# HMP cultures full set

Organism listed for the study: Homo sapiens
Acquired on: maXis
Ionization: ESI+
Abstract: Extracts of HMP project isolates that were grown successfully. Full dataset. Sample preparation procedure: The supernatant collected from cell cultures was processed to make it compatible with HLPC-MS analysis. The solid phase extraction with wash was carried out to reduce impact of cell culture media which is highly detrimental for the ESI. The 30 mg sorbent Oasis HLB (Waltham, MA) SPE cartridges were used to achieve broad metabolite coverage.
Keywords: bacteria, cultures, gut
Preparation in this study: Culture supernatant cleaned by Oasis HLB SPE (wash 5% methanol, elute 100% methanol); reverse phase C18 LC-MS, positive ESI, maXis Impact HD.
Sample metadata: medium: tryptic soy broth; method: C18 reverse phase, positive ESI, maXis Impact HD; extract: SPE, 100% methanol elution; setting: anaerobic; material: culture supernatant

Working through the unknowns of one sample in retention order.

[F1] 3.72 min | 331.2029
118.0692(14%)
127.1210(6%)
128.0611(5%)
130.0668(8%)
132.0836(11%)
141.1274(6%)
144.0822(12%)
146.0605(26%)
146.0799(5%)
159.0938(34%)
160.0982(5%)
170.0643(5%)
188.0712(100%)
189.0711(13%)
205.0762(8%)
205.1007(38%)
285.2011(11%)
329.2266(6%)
[M+H]+ of C19H26N2O3; a weak lead is Trp-C8:0, CCCCCCCC(=O)NC(Cc1c[nH]c2ccccc12)C(=O)O or something close to it. A better scan would help confirm this.
Ranked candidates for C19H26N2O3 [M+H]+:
- Trp-C8:0, CCCCCCCC(=O)NC(Cc1c[nH]c2ccccc12)C(=O)O (0.38)
- none of these (0.62)
Annotated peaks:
- m/z 205.1007 C16H13+
- m/z 188.0712 C11H10NO2+
- m/z 146.0605 C9H8NO+
- m/z 144.0822 C10H10N+
- m/z 141.1274 C9H17O+
- m/z 130.0668 C9H8N+

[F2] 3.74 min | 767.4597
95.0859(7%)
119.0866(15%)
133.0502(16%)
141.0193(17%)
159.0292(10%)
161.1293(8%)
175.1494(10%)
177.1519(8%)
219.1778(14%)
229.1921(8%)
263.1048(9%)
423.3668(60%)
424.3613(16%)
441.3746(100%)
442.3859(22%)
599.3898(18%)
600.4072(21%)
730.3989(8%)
Best ion formula, uncertain: C41H67O13+.
Annotated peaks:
- m/z 441.3746 C30H49O2+
- m/z 423.3668 C30H47O+
- m/z 175.1494 C13H19+
- m/z 159.0292 C6H7O5+
- m/z 141.0193 C6H5O4+
- m/z 133.0502 C5H9O4+
- m/z 119.0866 C9H11+
- m/z 95.0859 C7H11+

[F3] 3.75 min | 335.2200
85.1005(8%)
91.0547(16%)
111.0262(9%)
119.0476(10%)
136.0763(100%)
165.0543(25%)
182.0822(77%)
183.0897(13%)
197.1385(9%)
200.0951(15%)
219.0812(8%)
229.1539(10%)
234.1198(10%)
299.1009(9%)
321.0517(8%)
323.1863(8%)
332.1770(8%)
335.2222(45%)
Low-mass fragments fit 91.0547 C7H7+, 85.1005 C6H13+.

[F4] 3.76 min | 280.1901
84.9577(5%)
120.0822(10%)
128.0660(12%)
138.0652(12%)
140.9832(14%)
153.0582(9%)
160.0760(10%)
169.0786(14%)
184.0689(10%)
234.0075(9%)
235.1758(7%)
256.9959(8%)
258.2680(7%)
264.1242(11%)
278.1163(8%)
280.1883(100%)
Best ion formula, uncertain: C14H27NNaO3+. This ion alone may not settle the call.

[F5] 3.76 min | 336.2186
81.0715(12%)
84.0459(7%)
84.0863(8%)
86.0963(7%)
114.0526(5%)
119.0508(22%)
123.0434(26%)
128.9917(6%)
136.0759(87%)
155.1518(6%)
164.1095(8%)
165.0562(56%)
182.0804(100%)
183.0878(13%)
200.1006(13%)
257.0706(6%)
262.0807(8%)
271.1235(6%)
[M+H]+ of C19H29NO4, probably C10:0 N-Acyl Tyrosine, CCCCCCCCCC(=O)NC(Cc1ccc(O)cc1)C(=O)O. Class: Carboxylic acids and derivatives.
Ranked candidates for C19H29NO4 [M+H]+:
- C10:0 N-Acyl Tyrosine, CCCCCCCCCC(=O)NC(Cc1ccc(O)cc1)C(=O)O (0.73)
- none of these (0.27)
Annotated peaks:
- m/z 182.0804 C9H12NO3+
- m/z 165.0562 C9H9O3+
- m/z 136.0759 C8H10NO+ tyrosine immonium
- m/z 123.0434 C7H7O2+
- m/z 86.0963 C5H12N+
- m/z 84.0459 C4H6NO+

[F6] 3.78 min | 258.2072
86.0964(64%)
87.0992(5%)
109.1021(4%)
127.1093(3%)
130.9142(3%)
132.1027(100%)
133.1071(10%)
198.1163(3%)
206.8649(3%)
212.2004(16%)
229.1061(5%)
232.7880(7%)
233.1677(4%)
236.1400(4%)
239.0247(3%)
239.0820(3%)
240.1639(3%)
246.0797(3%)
Ion C14H28NO3+, likely [M+H]+ of C14H27NO3; structure open. Class: Carboxylic acids and derivatives. A better scan would help confirm this.
Ranked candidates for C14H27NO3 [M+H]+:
- Leu-C8:0, CCCCCCCC(=O)NC(CC(C)C)C(=O)O (0.19)
- 2-(3,5-dimethylhexanoylamino)hexanoic acid, CCCCC(NC(=O)CC(C)CC(C)C)C(=O)O (0.03)
- none of these (0.78)
Annotated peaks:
- m/z 212.2004 C13H26NO+
- m/z 132.1027 C6H14NO2+
- m/z 109.1021 C8H13+
- m/z 86.0964 C5H12N+

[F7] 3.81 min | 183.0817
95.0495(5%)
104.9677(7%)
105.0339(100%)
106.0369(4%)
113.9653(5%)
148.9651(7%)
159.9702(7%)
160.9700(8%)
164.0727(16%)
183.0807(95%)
[M+H]+ of C13H10O, probably Benzophenone, O=C(c1ccccc1)c1ccccc1. Class: Benzene and substituted derivatives.
Ranked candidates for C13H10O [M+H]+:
- Benzophenone, O=C(c1ccccc1)c1ccccc1 (0.89)
- none of these (0.11)
Annotated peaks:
- m/z 183.0807 precursor
- m/z 105.0339 C7H5O+ benzoyl
- m/z 95.0495 C6H7O+

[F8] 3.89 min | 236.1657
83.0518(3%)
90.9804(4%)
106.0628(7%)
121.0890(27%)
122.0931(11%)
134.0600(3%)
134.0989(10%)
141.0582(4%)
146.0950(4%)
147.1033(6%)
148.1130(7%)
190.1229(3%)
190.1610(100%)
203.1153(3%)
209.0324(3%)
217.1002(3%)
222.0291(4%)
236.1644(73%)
Ion C14H22NO2+, likely [M+H]+ of C14H21NO2; structure open. Class: Carboxylic acids and derivatives. A better scan would help confirm this.
Ranked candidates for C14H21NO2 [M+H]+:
- 2-(4-ethylanilino)-4-methylpentanoic acid, CCc1ccc(NC(CC(C)C)C(=O)O)cc1 (0.12)
- none of these (0.88)
Annotated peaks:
- m/z 236.1644 precursor
- m/z 190.1610 C13H20N+
- m/z 148.1130 C10H14N+
- m/z 121.0890 C8H11N+•

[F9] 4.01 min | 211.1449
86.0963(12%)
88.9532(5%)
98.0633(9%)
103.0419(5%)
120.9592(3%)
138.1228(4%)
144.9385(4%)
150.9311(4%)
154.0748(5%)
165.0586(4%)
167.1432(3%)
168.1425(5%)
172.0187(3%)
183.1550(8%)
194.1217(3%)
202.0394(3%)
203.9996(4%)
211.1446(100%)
[M+H]+ of C11H18N2O2; a weak lead is Cyclo(proline-leucine), CC(C)CC1NC(=O)C2CCCN2C1=O or something close to it.

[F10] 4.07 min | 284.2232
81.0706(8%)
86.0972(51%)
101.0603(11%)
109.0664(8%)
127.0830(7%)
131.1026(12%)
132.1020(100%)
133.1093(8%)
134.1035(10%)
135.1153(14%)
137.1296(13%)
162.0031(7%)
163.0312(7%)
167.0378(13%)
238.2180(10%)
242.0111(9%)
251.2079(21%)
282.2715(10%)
Ion C16H30NO3+, likely [M+H]+ of C16H29NO3; structure open. Class: Carboxylic acids and derivatives.
Annotated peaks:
- m/z 238.2180 C15H28NO+
- m/z 132.1020 C6H14NO2+
- m/z 109.0664 C7H9O+
- m/z 101.0603 C5H9O2+
- m/z 86.0972 C5H12N+
- m/z 81.0706 C6H9+

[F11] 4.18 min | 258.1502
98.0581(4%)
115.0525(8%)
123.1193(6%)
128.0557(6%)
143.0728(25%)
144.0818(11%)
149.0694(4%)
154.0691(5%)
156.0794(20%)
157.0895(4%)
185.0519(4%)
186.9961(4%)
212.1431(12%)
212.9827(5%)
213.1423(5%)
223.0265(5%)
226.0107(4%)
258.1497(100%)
Best ion formula, uncertain: C16H20NO2+.

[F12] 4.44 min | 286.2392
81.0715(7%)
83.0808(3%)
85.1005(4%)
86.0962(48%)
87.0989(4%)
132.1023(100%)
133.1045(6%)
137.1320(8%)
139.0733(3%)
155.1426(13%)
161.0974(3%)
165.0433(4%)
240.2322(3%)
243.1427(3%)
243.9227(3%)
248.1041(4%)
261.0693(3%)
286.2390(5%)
[M+H]+ of C16H31NO3; a weak lead is 2-(decanoylamino)hexanoic acid, CCCCCCCCCC(=O)NC(CCCC)C(=O)O or something close to it. Class: Carboxylic acids and derivatives.
Ranked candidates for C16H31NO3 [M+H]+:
- Leu-C10:0, CCCCCCCCCC(=O)NC(CC(C)C)C(=O)O (0.30)
- 2-(decanoylamino)hexanoic acid, CCCCCCCCCC(=O)NC(CCCC)C(=O)O (0.04)
- 2-(decanoylamino)-3-methylpentanoic acid, CCCCCCCCCC(=O)NC(C(=O)O)C(C)CC (in silico) (0.03)
- none of these (0.63)
Annotated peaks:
- m/z 286.2390 precursor
- m/z 155.1426 C10H19O+
- m/z 137.1320 C10H17+
- m/z 132.1023 C6H14NO2+
- m/z 86.0962 C5H12N+
- m/z 85.1005 C6H13+

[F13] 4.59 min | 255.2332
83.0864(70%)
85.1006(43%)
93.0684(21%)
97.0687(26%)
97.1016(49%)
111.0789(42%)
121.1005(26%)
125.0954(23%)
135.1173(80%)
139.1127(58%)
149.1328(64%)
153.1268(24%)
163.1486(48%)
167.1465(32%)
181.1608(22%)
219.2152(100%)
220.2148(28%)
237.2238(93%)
Composition C16H31O2+; not identified further. A better scan would help confirm this.
Annotated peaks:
- m/z 237.2238 C16H29O+
- m/z 153.1268 C10H17O+
- m/z 139.1127 C9H15O+
- m/z 135.1173 C10H15+
- m/z 125.0954 C8H13O+
- m/z 121.1005 C9H13+
- m/z 97.1016 C7H13+
- m/z 85.1006 C6H13+
- m/z 83.0864 C6H11+

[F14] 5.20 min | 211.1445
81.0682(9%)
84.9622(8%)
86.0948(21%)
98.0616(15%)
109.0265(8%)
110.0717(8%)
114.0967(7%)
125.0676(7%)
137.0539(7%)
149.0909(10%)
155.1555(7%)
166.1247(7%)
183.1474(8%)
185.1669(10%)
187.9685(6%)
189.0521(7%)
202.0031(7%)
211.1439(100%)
Best ion formula, uncertain: C11H19N2O2+.

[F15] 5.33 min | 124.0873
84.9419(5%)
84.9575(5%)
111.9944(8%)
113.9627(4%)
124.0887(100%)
Best ion formula, uncertain: C6H10N3+.

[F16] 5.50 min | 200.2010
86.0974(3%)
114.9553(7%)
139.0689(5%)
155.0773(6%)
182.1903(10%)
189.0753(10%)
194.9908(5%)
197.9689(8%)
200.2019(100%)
Ion C12H26NO+, likely [M+H]+ of C12H25NO; structure open.

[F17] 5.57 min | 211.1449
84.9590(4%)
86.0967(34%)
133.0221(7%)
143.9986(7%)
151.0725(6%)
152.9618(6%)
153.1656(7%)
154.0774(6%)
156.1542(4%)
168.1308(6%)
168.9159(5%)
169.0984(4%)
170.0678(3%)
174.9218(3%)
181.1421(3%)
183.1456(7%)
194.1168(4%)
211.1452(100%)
Best ion formula, uncertain: C11H19N2O2+.

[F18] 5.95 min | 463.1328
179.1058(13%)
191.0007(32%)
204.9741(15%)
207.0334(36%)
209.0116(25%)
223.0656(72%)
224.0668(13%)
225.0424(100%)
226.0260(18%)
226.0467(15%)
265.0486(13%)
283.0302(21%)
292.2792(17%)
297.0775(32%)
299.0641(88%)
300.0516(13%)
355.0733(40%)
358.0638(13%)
Best ion formula, uncertain: C23H22F3N2O3S+. A better scan would help confirm this.
Annotated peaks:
- m/z 358.0638 C20H13F3OS+•
- m/z 223.0656 C14H8FN2+
- m/z 179.1058 C9H14F3+

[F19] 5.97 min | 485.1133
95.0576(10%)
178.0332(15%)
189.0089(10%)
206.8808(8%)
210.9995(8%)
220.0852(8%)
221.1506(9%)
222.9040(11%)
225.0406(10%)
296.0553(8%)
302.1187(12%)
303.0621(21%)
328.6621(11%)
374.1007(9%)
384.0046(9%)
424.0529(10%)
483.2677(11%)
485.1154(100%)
Best ion formula, uncertain: C23H21F3N2NaO3S+. This ion alone may not settle the call.
Annotated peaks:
- m/z 485.1154 precursor
- m/z 384.0046 C18H8F3NaO3S+•
- m/z 225.0406 C8H11F2O3S+
- m/z 95.0576 C3H8N2Na+

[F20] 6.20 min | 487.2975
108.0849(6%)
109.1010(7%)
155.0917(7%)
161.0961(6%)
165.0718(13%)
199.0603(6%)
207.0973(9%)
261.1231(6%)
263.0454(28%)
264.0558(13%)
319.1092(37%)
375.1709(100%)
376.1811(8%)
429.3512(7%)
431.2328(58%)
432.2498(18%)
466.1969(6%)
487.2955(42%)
Ion C29H44O4P+, likely [M+H]+ of C29H43O4P; structure open. A better scan would help confirm this.
Ranked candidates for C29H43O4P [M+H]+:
- CC(C)(C)c1cc2c(c(C(C)(C)C)c1)OP(=O)(O)Oc1c(cc(C(C)(C)C)cc1C(C)(C)C)C2 (0.31)
- C=CC(C)(C)c1ccc(OP(=O)(O)Oc2ccc(C(C)(C)C)cc2C(C)(C)C)c(C(C)(C)C)c1 (0.03)
- none of these (0.66)
Annotated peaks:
- m/z 487.2955 precursor
- m/z 431.2328 C25H36O4P+
- m/z 375.1709 C21H28O4P+
- m/z 319.1092 C17H20O4P+
- m/z 161.0961 C11H13O+
- m/z 109.1010 C8H13+

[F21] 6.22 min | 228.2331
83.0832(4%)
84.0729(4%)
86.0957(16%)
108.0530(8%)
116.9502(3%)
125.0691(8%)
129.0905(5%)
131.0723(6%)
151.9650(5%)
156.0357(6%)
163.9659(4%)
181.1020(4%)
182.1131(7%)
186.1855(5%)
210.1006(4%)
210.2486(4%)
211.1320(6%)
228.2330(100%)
Best ion formula, uncertain: C14H30NO+. A better scan would help confirm this.

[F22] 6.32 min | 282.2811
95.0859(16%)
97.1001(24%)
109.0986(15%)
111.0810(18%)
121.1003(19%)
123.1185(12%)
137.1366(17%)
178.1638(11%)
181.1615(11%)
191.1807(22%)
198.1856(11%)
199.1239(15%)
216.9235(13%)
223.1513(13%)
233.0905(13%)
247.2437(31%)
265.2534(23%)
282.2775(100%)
Neutral losses: H2O + NH3 to 247.2437. Low-mass fragments fit 95.0859 C7H11+.

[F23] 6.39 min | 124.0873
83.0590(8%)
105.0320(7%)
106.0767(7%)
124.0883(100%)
Best ion formula, uncertain: C6H10N3+. A better scan would help confirm this.

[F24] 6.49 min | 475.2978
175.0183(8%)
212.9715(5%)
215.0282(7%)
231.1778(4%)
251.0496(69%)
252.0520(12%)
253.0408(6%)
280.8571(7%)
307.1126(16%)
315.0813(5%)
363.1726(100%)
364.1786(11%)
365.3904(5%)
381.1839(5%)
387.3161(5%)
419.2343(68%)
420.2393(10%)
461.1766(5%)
[M+H]+ of C28H43O4P; best candidate, uncertain: bis(2,4-ditert-butylphenyl) hydrogen phosphate, CC(C)(C)c1ccc(OP(=O)(O)Oc2ccc(C(C)(C)C)cc2C(C)(C)C)c(C(C)(C)C)c1. Class: Organic phosphoric acids and derivatives.
Ranked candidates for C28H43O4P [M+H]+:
- bis(2,4-ditert-butylphenyl) hydrogen phosphate, CC(C)(C)c1ccc(OP(=O)(O)Oc2ccc(C(C)(C)C)cc2C(C)(C)C)c(C(C)(C)C)c1 (0.50)
- none of these (0.50)
Annotated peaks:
- m/z 419.2343 C24H36O4P+
- m/z 363.1726 C20H28O4P+
- m/z 307.1126 C16H20O4P+

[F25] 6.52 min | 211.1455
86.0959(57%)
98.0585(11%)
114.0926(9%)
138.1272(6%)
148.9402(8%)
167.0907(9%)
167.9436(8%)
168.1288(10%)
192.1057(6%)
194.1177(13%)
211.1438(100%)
Best ion formula, uncertain: C11H19N2O2+.
Ranked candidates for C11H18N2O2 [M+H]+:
- Cyclo(proline-leucine), CC(C)CC1NC(=O)C2CCCN2C1=O (0.24)
- CCCCC1NC(=O)C2CCCN2C1=O (0.06)
- none of these (0.70)
Annotated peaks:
- m/z 211.1438 precursor
- m/z 194.1177 C11H16NO2+
- m/z 138.1272 C9H16N+
- m/z 114.0926 C6H12NO+
- m/z 86.0959 C5H12N+
